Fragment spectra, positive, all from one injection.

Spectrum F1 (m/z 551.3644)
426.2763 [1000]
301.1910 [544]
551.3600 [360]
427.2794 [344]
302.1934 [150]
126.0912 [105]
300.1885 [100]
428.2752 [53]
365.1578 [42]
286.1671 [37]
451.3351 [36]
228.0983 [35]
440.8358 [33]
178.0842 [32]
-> Ion formula probably C32H47N4O4+. Retention time: 4.6 min.
Peak formulas, by exact mass: 551.3600 = C32H47N4O4+ precursor; 426.2763 = C30H36NO+; 365.1578 = C20H21N4O3+; 300.1885 = C14H26N3O4+; 126.0912 = C7H12NO+

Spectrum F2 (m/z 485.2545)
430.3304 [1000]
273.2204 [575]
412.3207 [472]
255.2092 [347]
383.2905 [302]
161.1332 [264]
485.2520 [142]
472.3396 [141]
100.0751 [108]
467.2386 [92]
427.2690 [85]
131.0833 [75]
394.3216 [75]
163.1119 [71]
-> Low-mass fragments fit 100.0751 C5H10NO+. No formula scored well. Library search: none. Retention time: 4.6 min.

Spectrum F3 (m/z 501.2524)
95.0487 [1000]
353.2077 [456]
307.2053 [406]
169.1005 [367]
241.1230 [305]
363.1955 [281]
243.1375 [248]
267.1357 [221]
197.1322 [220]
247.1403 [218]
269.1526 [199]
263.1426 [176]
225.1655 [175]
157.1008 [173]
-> Ion formula probably C28H37O8+. Retention time: 4.7 min.
Peak formulas, by exact mass: 353.2077 = C23H29O3+; 307.2053 = C22H27O+; 269.1526 = C18H21O2+; 267.1357 = C18H19O2+; 263.1426 = C19H19O+; 243.1375 = C16H19O2+; 197.1322 = C15H17+; 169.1005 = C13H13+; 157.1008 = C12H13+; 95.0487 = C6H7O+

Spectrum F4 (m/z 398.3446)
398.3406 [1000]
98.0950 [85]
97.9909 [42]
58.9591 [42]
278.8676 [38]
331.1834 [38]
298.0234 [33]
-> Ion formula probably C27H44NO+. Retention time: 5.0 min.

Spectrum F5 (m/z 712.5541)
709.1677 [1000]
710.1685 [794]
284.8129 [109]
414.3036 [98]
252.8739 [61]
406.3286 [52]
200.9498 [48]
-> Ion formula probably C42H75NNaO6+. This ion alone may not settle the call. Some main peaks are unassigned, so the spectrum may be mixed. Retention time: 9.5 min.

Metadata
Organism: Homo sapiens
Mass spectrometer: maXis
Study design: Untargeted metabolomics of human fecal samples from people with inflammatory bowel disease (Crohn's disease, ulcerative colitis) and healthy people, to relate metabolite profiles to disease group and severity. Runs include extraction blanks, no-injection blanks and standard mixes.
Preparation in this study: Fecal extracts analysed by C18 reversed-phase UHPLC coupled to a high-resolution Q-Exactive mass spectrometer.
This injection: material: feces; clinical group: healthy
Dataset: IBD Severity Part 2 Human Samples
